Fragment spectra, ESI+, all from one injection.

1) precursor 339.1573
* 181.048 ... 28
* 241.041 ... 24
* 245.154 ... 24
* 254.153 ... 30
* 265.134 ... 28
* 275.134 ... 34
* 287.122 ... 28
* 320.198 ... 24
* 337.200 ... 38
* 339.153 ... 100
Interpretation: Best ion formula, uncertain: C19H24NaO4+. Another ion of the same compound would help confirm this. RT = 3.6 min

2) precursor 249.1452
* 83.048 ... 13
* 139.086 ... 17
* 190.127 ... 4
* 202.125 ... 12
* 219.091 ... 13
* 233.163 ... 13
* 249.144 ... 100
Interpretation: Best ion formula, uncertain: C13H22NaO3+. Another ion of the same compound would help confirm this. RT = 4.3 min

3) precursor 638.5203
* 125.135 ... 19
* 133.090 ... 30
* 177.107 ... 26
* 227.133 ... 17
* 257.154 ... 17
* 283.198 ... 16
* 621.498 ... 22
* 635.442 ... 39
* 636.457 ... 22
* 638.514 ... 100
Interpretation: Best ion formula, uncertain: C34H72NO9+. Another ion of the same compound would help confirm this. Some main peaks are unassigned, so the spectrum may be mixed. RT = 7.9 min

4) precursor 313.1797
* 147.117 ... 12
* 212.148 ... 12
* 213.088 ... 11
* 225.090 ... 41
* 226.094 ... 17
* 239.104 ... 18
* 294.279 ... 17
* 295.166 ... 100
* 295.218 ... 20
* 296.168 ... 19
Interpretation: C20H25O3+; most likely C20H24O3 as [M+H]+. No structure assigned. RT = 5.2 min

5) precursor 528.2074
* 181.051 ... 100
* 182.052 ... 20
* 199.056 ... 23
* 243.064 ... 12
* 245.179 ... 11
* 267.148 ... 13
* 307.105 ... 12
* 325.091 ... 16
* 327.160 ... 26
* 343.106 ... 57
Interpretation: C24H34NO12+; most likely C24H30O12 as [M+NH4]+. No structure assigned. RT = 3.2 min.
Assigned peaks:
  327.160: C20H23O4+
  325.091: C15H17O8+
  307.105: C15H17NO6+•
  245.179: C16H23NO+•
  243.064: C14H11O4+
  181.051: C9H9O4+

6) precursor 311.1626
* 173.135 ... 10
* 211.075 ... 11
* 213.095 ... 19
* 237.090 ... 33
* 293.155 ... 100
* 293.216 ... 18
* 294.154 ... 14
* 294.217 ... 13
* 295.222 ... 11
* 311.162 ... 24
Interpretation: Best ion formula, uncertain: C20H23O3+. RT = 5.5 min.
Assigned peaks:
  311.162: C20H23O3+ precursor
  293.155: C20H21O2+ loss of H2O
  237.090: C16H13O2+ loss of C4H10O
  211.075: C14H11O2+

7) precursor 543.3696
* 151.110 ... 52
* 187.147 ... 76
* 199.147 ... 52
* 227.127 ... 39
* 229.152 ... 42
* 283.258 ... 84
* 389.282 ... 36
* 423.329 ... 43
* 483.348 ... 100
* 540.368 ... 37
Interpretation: Best ion formula, uncertain: C33H51O6+. Some main peaks are unassigned, so the spectrum may be mixed. RT = 6.9 min

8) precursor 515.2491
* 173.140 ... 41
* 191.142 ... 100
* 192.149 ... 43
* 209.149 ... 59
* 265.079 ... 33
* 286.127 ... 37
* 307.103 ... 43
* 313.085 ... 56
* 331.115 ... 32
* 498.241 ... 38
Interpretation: Mass differences fit C12H20O10 to 191.142. No formula scored well. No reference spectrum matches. RT = 3.5 min

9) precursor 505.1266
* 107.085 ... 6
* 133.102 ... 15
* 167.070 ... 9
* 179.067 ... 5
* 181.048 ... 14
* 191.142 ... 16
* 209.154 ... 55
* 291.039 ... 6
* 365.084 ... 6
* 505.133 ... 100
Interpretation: Small ions: 133.102 C10H13+, 107.085 C8H11+. Candidate ion formulas, none certain: C23H25N2O9S+ (88% of fragment height). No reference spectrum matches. RT = 3.0 min

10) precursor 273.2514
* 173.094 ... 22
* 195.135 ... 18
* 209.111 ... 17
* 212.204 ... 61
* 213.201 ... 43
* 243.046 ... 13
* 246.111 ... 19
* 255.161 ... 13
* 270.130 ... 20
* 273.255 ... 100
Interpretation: Best ion formula, uncertain: C15H33N2O2+. This scan alone may not settle the call. Some main peaks are unassigned, so the spectrum may be mixed. RT = 4.2 min

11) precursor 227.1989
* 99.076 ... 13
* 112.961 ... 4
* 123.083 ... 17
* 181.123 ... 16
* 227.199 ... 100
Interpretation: Best ion formula, uncertain: C14H27O2+. May be an in-source fragment. RT = 5.9 min

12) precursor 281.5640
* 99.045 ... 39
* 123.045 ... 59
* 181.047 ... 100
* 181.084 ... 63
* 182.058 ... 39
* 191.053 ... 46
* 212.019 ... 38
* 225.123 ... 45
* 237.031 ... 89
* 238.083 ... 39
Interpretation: No formula scored well. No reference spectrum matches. RT = 3.1 min

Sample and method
Organism: Homo sapiens
Instrument: maXis
Study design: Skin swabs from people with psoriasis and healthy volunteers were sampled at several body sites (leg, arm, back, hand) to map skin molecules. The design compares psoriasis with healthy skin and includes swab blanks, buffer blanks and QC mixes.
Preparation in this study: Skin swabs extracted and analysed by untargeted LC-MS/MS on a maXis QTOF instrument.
Clinical group: psoriasis
Material: skin swab
Data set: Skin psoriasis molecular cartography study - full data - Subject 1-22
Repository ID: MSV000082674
